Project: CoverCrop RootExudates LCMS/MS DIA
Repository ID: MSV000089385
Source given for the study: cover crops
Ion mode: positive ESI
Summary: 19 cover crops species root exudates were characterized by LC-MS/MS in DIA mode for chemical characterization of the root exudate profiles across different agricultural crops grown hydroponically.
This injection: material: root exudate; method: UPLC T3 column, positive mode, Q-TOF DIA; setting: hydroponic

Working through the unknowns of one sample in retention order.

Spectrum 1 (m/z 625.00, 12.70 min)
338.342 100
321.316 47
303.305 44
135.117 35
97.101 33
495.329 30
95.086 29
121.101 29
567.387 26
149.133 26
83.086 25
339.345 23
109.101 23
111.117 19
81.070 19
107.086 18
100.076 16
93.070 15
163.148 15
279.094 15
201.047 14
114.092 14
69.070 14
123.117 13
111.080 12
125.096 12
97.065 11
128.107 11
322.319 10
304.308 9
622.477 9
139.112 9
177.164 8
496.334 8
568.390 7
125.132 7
Reads as siloxane background ion. This scan alone may not settle the call. Estimated probability 0.93.

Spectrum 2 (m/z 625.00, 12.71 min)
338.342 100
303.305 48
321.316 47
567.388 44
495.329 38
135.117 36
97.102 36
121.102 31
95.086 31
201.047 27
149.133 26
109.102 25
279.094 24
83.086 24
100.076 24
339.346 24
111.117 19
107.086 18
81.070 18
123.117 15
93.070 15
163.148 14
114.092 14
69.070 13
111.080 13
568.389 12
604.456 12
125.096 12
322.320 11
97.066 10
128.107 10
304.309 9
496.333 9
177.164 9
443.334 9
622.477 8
Reads as siloxane background ion. This scan alone may not settle the call. Estimated probability 0.93.

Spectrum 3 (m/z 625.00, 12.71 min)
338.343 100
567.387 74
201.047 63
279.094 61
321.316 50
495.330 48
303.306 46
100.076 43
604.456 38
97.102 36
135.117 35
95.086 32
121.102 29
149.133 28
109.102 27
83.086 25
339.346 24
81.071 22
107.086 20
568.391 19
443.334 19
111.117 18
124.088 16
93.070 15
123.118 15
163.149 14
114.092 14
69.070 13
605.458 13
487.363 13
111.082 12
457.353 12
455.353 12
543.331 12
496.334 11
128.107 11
Reads as siloxane background ion. This scan alone may not settle the call. Estimated probability 0.93.

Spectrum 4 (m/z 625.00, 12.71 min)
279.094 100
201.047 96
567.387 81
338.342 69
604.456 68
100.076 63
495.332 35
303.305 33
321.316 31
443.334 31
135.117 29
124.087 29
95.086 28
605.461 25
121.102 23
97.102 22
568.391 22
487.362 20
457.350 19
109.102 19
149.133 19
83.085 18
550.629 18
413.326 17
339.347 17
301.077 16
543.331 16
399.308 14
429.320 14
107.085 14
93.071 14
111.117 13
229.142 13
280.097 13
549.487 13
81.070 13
Reads as siloxane background ion. This scan alone may not settle the call. Estimated probability 0.93.

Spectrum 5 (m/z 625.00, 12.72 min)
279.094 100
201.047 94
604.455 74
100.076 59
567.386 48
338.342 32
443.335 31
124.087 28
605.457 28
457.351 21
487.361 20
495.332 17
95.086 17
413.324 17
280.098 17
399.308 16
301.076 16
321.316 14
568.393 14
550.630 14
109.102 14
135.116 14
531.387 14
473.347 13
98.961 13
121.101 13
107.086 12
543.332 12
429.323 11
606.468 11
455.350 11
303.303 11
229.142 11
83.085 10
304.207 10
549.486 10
Reads as siloxane background ion. This scan alone may not settle the call. Estimated probability 0.93.

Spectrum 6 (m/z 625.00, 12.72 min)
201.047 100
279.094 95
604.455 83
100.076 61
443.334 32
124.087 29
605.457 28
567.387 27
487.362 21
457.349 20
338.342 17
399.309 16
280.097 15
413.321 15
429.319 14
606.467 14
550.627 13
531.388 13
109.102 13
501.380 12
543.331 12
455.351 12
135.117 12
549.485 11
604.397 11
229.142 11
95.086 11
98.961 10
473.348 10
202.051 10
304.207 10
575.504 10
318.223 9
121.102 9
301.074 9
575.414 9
Reads as siloxane background ion. This scan alone may not settle the call. Estimated probability 0.93.

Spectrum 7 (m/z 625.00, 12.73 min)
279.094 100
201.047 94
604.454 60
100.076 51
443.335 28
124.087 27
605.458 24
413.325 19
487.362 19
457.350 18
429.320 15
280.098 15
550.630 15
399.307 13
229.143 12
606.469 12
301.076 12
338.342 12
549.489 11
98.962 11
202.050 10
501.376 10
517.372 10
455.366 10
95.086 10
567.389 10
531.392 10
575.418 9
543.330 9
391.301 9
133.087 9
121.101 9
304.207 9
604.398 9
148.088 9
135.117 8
Reads as siloxane background ion. This scan alone may not settle the call. Estimated probability 0.93.

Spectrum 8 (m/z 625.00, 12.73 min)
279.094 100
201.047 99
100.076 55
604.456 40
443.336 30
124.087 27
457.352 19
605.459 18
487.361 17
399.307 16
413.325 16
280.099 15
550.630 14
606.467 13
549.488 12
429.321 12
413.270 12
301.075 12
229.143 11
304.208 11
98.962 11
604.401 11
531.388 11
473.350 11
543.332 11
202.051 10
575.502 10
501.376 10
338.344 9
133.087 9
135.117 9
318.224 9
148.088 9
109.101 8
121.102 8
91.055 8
Reads as siloxane background ion. This scan alone may not settle the call. Estimated probability 0.93.
